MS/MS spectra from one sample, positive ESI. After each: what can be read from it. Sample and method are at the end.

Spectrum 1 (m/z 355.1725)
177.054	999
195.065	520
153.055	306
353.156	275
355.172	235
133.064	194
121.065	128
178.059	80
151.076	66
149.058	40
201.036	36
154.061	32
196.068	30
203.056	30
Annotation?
Ion formula probably C16H28NaO7+. This scan alone may not settle the call. RT 3.6 min.
Ranked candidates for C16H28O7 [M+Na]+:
  C=CC(C)(CCC=C(C)CO)OC1OC(CO)C(O)C(O)C1O 0.09
  C=CC(C)(O)CC=CC(C)(C)OC1OC(CO)C(O)C(O)C1O 0.05
  CC(C)=CCCC(C)=CC(O)OC1OC(CO)C(O)C(O)C1O 0.05
  C=CC(C)(CCC(O)C(=C)C)OC1OC(CO)C(O)C(O)C1O 0.04
  other 0.77
Annotated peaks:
  121.065: C8H9O+
  133.064: C9H9O+
  151.076: C9H11O2+
  153.055: C8H9O3+
  177.054: C10H9O3+ loss of C6H19NaO4
  195.065: C10H11O4+ loss of C6H17NaO3
  355.172: C16H28NaO7+ precursor

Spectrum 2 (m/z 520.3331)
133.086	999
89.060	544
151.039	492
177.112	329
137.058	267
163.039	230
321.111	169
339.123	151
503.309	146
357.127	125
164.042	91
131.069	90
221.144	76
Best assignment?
[M+NH4]+ of C22H46O12, probably undecaethylene glycol, OCCOCCOCCOCCOCCOCCOCCOCCOCCOCCOCCO. Class: Organooxygen compounds. RT 3.7 min.
Ranked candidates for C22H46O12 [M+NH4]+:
  undecaethylene glycol, OCCOCCOCCOCCOCCOCCOCCOCCOCCOCCOCCO 0.74
  other 0.26
Annotated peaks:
  89.060: C4H9O2+ (piece *CCOCCO)
  133.086: C6H13O3+ (piece *CCOCCOCCO)
  151.039: C8H7O3+
  163.039: C9H7O3+
  177.112: C8H17O4+ (piece *CCOCCOCCOCCO)

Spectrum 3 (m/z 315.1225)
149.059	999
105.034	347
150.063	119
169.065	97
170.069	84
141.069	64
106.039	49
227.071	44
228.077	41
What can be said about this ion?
[M+H]+ of C18H18O5; probably Diethylene glycol dibenzoate, O=C(OCCOCCOC(=O)c1ccccc1)c1ccccc1 or a near isomer. RT 6.5 min.
Ranked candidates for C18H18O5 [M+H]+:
  Diethylene glycol dibenzoate, O=C(OCCOCCOC(=O)c1ccccc1)c1ccccc1 0.41
  other 0.59
Annotated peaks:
  105.034: C7H5O+
  141.069: C11H9+ loss of C7H10O5
  149.059: C9H9O2+ loss of C9H10O3
  169.065: C12H9O+ loss of C6H10O4
  227.071: C14H11O3+ loss of C4H8O2

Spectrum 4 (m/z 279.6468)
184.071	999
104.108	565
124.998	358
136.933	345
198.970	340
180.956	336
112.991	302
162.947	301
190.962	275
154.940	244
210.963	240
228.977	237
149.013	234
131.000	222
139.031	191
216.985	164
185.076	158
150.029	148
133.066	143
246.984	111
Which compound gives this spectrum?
Reads as inorganic or metal-containing ion. This scan alone may not settle the call. RT 6.8 min.

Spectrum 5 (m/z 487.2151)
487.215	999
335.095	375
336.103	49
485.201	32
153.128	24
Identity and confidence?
C21H36NaO11+; most likely C21H36O11 as [M+Na]+. No structure assigned. RT 3.4 min.
Annotated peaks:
  153.128: C10H17O+
  335.095: C11H20NaO10+ loss of C10H16O
  487.215: C21H36NaO11+ precursor

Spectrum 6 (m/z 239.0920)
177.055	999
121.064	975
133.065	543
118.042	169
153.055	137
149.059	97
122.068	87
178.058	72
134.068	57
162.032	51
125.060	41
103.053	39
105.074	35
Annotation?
C12H15O5+; most likely C12H14O5 as [M+H]+. No structure assigned. RT 3.5 min.
Annotated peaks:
  118.042: C8H6O+•
  121.064: C8H9O+ loss of C4H6O4
  125.060: C7H9O2+ loss of C5H6O3
  133.065: C9H9O+ loss of C3H6O4
  149.059: C9H9O2+ loss of C3H6O3
  153.055: C8H9O3+ loss of C4H6O2
  177.055: C10H9O3+ loss of C2H6O2

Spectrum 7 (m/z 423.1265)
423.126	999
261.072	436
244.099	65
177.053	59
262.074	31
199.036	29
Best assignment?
C18H24NaO10+; most likely C18H24O10 as [M+Na]+. No structure assigned. RT 3.5 min.
Annotated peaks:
  177.053: C8H10NaO3+
  199.036: C10H8NaO3+
  261.072: C12H14NaO5+ loss of C6H10O5
  423.126: C18H24NaO10+ precursor

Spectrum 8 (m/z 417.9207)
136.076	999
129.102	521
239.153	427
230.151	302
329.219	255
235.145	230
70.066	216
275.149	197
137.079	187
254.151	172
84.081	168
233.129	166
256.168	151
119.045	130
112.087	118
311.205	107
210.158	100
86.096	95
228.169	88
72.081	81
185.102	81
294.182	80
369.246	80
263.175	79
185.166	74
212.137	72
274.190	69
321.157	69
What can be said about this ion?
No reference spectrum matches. No confident formula. By mass alone: 136.076 C8H10NO+, 86.096 C5H12N+, 84.081 C5H10N+, 72.081 C4H10N+, 70.066 C4H8N+. RT 4.1 min.

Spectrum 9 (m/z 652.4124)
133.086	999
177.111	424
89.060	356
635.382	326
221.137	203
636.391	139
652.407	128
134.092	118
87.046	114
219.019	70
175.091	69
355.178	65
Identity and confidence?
[M+NH4]+ of C28H58O15, probably HO-PEG14-OH, OCCOCCOCCOCCOCCOCCOCCOCCOCCOCCOCCOCCOCCOCCO. Class: Organooxygen compounds. This scan alone may not settle the call. RT 4.0 min.
Ranked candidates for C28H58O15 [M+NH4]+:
  HO-PEG14-OH, OCCOCCOCCOCCOCCOCCOCCOCCOCCOCCOCCOCCOCCOCCO 0.74
  other 0.26
Annotated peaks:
  89.060: C4H9O2+ (piece *CCOCCO)
  133.086: C6H13O3+ (piece *CCOCCOCCO)
  635.382: C28H59O15+ loss of NH3
  652.407: C28H62NO15+ precursor

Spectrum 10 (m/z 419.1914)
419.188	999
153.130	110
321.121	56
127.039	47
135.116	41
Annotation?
Ion formula probably C19H31O10+. Another ion of the same compound would help confirm this. RT 3.9 min.

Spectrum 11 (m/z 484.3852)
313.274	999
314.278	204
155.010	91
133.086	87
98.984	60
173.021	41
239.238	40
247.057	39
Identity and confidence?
The ion is C24H54NO8+. This scan alone may not settle the call. Much of the strong signal is not assigned to this ion. RT 7.1 min.

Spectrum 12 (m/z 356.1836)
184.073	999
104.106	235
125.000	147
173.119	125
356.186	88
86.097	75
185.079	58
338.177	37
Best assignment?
Likely the lipid LPC 6:0 (C14H30NO7P, [M+H]+). RT 3.4 min.
Annotated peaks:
  86.097: C5H12N+
  104.106: C5H14NO+
  125.000: C2H6O4P+
  173.119: C12H15N+•
  184.073: C5H15NO4P+ loss of C9H16O3
  356.186: C14H31NO7P+ precursor

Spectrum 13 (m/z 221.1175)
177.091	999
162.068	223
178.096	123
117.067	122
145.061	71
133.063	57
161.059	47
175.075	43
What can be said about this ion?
Ion formula probably C13H17O3+. This spectrum alone may not be enough to confirm it. RT 4.0 min.
Ranked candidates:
  COc1cc(CCC=O)cc2c1OC(C)C2 as [M+H]+ 0.12
  2-methoxy-6-(oxiran-2-ylmethyl)-4-prop-2-enylphenol, C=CCc1cc(CC2CO2)c(O)c(OC)c1 as [M+H]+ 0.04
  3-(2-hydroxy-3-methoxy-5-prop-2-enylphenyl)propane-1,2-diol, C=CCc1cc(CC(O)CO)c(O)c(OC)c1 as [M+H-H2O]+ 0.03
  other 0.81
Annotated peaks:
  161.059: C10H9O2+ loss of C3H8O
  162.068: C10H10O2+•
  175.075: C11H11O2+ loss of C2H6O
  177.091: C11H13O2+ loss of C2H4O

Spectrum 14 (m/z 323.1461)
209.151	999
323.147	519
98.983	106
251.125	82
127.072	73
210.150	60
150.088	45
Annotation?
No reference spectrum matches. No confident formula. RT 6.0 min.

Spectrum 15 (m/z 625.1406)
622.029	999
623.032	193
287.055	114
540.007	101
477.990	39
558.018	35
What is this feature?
Ion formula probably C27H29O17+. This scan alone may not settle the call. Much of the strong signal is not assigned to this ion. RT 3.5 min.

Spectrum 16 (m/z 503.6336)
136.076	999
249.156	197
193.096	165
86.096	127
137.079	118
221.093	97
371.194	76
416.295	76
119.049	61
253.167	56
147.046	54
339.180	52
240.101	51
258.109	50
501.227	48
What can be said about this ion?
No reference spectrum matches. No confident formula. By mass alone: 136.076 C8H10NO+, 86.096 C5H12N+. RT 4.8 min.

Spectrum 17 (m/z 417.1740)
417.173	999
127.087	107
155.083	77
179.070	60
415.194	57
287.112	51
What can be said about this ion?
Ion formula probably C19H29O10+. This scan alone may not settle the call. RT 3.6 min.

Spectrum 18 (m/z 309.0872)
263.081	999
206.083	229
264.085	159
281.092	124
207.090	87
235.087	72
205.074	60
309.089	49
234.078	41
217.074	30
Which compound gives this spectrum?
[M+H]+ of C17H12N2O4, probably Flazin, O=C(O)c1cc2c([nH]c3ccccc32)c(-c2ccc(CO)o2)n1. Class: Harmala alkaloids. RT 4.6 min.
Ranked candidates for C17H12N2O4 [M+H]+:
  Flazin, O=C(O)c1cc2c([nH]c3ccccc32)c(-c2ccc(CO)o2)n1 0.81
  other 0.19
Annotated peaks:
  206.083: C14H10N2+•
  235.087: C15H11N2O+ loss of C2H2O3
  263.081: C16H11N2O2+ loss of CH2O2
  281.092: C16H13N2O3+ loss of CO
  309.089: C17H13N2O4+ precursor

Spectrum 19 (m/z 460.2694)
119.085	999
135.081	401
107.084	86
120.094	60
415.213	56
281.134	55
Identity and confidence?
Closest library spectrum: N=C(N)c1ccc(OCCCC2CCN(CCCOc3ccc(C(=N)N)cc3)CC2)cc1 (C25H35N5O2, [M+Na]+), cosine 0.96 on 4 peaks; too weak to name it. No confident formula. By mass alone: 135.081 C9H11O+, 119.085 C9H11+. RT 6.3 min.

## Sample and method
Source given for the study: food metagenome
MS platform: maXis
Material: food and beverage
Method: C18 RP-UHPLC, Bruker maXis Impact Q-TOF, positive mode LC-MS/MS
Extract: ethanol
Data set: Global Foodomics dataset 3500
Accession: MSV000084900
